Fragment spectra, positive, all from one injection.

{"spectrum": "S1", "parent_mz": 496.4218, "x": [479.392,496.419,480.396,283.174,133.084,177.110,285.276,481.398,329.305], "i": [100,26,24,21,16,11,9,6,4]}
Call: [M+NH4]+ of C26H54O7; a weak lead is 3,6,9,12,15,18-Hexaoxadotriacontan-1-ol, CCCCCCCCCCCCCCOCCOCCOCCOCCOCCOCCO or something close to it. Likely class: Organooxygen compounds. Elutes at 442 s.
Peak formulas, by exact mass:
496.419: C26H58NO7+ (precursor)
479.392: C26H55O7+
283.174: C12H27O7+
Structure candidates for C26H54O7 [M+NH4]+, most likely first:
66% 3,6,9,12,15,18-Hexaoxadotriacontan-1-ol, CCCCCCCCCCCCCCOCCOCCOCCOCCOCCOCCO
34% other

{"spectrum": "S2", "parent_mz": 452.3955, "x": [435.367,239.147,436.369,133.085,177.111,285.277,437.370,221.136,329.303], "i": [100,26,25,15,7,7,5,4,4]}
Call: [M+NH4]+ of C24H50O6; a weak lead is CCCCCCCCCCCCCCOCCOCCOCCOCCOCCO or something close to it. Likely class: Organooxygen compounds. Elutes at 442 s.
Peak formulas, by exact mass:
435.367: C24H51O6+
239.147: C10H23O6+
Structure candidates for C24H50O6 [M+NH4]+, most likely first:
65% CCCCCCCCCCCCCCOCCOCCOCCOCCOCCO
35% other

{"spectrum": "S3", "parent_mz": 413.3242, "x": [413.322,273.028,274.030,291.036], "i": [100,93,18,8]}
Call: Tentative composition C22H46NaO5+. This ion alone may not settle the call. Elutes at 445 s.

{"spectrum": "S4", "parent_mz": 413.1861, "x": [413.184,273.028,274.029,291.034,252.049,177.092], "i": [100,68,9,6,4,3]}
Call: Tentatively Isodecyl diphenyl phosphate, CC(C)CCCCCCCOP(=O)(Oc1ccccc1)Oc1ccccc1 (C22H31O4P, [M+Na]+). Likely class: Organic phosphoric acids and derivatives. Elutes at 446 s.
Peak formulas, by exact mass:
413.184: C22H31NaO4P+ (precursor)
273.028: C12H11NaO4P+
Structure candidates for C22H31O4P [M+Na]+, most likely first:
56% Isodecyl diphenyl phosphate, CC(C)CCCCCCCOP(=O)(Oc1ccccc1)Oc1ccccc1
10% decyl diphenyl phosphate, CCCCCCCCCCOP(=O)(Oc1ccccc1)Oc1ccccc1
3% 3,7-dimethyloctyl diphenyl phosphate, CC(C)CCCC(C)CCOP(=O)(Oc1ccccc1)Oc1ccccc1
31% other

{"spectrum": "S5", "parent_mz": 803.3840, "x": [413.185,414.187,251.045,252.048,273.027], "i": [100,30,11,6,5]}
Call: Tentative composition C44H62NaO8P2+. Elutes at 447 s.

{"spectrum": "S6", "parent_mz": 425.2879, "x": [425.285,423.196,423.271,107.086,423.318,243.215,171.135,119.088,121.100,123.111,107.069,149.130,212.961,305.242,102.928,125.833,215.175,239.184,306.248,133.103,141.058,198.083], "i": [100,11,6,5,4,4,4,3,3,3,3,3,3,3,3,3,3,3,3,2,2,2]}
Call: Tentative composition C22H42NaO6+. This ion alone may not settle the call. Elutes at 447 s.

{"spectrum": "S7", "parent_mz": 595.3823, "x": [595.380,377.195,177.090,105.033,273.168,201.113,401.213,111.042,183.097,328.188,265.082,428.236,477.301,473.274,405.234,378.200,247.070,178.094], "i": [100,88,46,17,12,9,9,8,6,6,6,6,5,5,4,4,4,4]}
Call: Likely formula C31H56O9 ([M+Na]+, ion C31H56NaO9+). This ion alone may not settle the call. Elutes at 450 s.
Peak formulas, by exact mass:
595.380: C31H56NaO9+ (precursor)
377.195: C19H30NaO6+
201.113: C10H17O4+
183.097: C8H16NaO3+
177.090: C11H13O2+
105.033: C7H5O+

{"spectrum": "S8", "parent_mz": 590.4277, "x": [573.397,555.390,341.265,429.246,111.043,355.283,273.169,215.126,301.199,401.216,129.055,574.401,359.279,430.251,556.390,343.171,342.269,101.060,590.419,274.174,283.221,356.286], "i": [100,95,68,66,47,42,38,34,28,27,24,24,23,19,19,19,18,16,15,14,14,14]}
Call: Likely formula C31H56O9 ([M+NH4]+, ion C31H60NO9+). Elutes at 453 s.
Peak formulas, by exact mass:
590.419: C31H60NO9+ (precursor)
573.397: C31H57O9+
555.390: C31H55O8+
359.279: C20H39O5+
355.283: C21H39O4+
341.265: C20H37O4+
301.199: C16H29O5+
273.169: C14H25O5+
215.126: C11H19O4+
129.055: C6H9O3+
111.043: C6H7O2+
101.060: C5H9O2+

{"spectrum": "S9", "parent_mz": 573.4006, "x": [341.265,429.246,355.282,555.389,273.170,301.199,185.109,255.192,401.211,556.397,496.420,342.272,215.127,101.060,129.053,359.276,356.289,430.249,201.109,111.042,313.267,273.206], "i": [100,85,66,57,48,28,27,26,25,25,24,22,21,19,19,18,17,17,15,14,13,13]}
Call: Likely formula C31H56O9 ([M+H]+, ion C31H57O9+). Elutes at 453 s.
Peak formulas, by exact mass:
555.389: C31H55O8+
429.246: C22H37O8+
401.211: C20H33O8+
359.276: C20H39O5+
355.282: C21H39O4+
341.265: C20H37O4+
301.199: C16H29O5+
273.206: C15H29O4+
273.170: C14H25O5+
255.192: C15H27O3+
215.127: C11H19O4+
201.109: C10H17O4+
129.053: C6H9O3+
111.042: C6H7O2+
101.060: C5H9O2+

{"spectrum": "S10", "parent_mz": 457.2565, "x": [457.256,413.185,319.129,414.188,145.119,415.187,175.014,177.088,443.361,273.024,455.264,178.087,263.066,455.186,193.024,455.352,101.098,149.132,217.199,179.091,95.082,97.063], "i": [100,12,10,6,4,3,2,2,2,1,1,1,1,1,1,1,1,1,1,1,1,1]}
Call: Composition C25H38NaO6+; not identified further. This ion alone may not settle the call. Elutes at 456 s.

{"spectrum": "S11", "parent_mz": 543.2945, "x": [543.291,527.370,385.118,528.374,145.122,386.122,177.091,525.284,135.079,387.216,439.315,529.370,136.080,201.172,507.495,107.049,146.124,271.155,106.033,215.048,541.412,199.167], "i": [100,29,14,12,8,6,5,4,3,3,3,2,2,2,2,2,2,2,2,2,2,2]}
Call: Tentative composition C29H44NaO8+. This ion alone may not settle the call. Elutes at 457 s.

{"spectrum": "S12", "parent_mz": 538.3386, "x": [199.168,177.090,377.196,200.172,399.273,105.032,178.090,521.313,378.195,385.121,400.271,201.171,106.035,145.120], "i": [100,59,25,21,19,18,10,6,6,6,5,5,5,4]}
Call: Likely formula C29H44O8 ([M+NH4]+, ion C29H48NO8+). Elutes at 457 s.
Peak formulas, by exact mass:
521.313: C29H45O8+
400.271: C21H38NO6+
399.273: C22H39O6+
377.196: C21H29O6+
199.168: C12H23O2+
177.090: C11H13O2+
105.032: C7H5O+

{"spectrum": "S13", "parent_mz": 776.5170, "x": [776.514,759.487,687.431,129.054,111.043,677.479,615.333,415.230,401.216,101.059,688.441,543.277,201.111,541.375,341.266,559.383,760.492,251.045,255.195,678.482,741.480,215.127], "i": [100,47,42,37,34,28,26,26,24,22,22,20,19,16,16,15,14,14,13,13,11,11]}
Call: Tentative composition C40H74NO13+. This scan alone may not settle the call. Elutes at 458 s.
Peak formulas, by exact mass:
776.514: C40H74NO13+ (precursor)
759.487: C40H71O13+
741.480: C40H69O12+
688.441: C39H62NO9+
687.431: C36H63O12+
677.479: C36H69O11+
559.383: C30H55O9+
541.375: C30H53O8+
415.230: C21H35O8+
401.216: C20H33O8+
341.266: C20H37O4+
255.195: C15H27O3+
215.127: C11H19O4+
201.111: C10H17O4+
129.054: C6H9O3+
111.043: C6H7O2+
101.059: C5H9O2+

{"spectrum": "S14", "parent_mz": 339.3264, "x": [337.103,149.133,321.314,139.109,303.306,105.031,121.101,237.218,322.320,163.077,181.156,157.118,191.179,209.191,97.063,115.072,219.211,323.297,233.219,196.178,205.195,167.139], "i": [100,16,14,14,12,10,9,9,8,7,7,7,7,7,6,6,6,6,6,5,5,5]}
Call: Tentative composition C22H43O2+. Some main peaks are unassigned, so the spectrum may be mixed. Elutes at 458 s.

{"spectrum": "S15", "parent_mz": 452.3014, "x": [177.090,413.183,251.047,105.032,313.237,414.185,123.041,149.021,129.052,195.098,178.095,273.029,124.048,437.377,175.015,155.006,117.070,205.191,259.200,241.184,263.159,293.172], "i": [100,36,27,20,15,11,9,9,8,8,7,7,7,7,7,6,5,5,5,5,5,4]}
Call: Likely formula C25H38O6 ([M+NH4]+, ion C25H42NO6+). Likely class: Benzene and substituted derivatives. This scan alone may not settle the call. Elutes at 459 s.
Peak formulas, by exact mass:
313.237: C18H33O4+
293.172: C17H25O4+
177.090: C11H13O2+
129.052: C6H9O3+
117.070: C9H9+
105.032: C7H5O+

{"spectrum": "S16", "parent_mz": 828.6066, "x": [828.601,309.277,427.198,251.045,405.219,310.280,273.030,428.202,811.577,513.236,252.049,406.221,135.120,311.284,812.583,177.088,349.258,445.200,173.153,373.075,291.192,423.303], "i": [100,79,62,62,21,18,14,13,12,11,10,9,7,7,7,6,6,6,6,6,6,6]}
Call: Tentative composition C42H86NO14+. This scan alone may not settle the call. Elutes at 459 s.

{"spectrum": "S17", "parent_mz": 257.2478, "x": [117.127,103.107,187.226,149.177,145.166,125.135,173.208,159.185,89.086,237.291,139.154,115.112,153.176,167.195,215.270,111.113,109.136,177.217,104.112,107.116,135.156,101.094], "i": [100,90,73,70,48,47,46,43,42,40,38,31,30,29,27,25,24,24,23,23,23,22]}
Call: Tentative composition C16H33O2+. This scan alone may not settle the call. Some main peaks are unassigned, so the spectrum may be mixed. Elutes at 459 s.

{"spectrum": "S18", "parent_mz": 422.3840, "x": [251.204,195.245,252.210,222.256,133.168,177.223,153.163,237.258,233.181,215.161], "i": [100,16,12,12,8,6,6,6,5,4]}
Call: Tentative composition C23H52NO5+. This scan alone may not settle the call. Some main peaks are unassigned, so the spectrum may be mixed. Elutes at 464 s.

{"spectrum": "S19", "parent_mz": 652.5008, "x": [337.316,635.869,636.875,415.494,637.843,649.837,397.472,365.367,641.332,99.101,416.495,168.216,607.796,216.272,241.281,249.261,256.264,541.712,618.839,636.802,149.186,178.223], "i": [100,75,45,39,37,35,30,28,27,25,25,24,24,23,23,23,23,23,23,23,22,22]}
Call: Tentative composition C34H70NO10+. This scan alone may not settle the call. Some main peaks are unassigned, so the spectrum may be mixed. Elutes at 464 s.

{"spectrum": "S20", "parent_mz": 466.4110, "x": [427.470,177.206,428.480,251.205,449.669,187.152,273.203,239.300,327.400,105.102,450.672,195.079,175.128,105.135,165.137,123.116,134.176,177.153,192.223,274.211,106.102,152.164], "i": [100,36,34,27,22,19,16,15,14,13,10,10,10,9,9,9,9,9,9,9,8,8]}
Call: Tentative composition C25H56NO6+. This scan alone may not settle the call. Some main peaks are unassigned, so the spectrum may be mixed. Elutes at 464 s.

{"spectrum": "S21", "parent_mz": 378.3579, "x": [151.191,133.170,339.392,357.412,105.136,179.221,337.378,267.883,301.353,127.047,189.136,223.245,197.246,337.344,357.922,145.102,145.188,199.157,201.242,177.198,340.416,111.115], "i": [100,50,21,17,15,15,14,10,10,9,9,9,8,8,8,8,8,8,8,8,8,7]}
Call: Composition C21H48NO4+; not identified further. This scan alone may not settle the call. Some main peaks are unassigned, so the spectrum may be mixed. Elutes at 465 s.

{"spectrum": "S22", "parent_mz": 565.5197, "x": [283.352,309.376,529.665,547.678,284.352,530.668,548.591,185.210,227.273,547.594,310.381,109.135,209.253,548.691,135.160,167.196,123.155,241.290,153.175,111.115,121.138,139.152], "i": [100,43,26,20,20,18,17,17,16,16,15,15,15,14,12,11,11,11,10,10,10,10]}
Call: Tentative composition C36H69O4+. This scan alone may not settle the call. Some main peaks are unassigned, so the spectrum may be mixed. Elutes at 467 s.

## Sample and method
Species: Homo sapiens
Mass spectrometer: maXis
Material: skin swab
Title: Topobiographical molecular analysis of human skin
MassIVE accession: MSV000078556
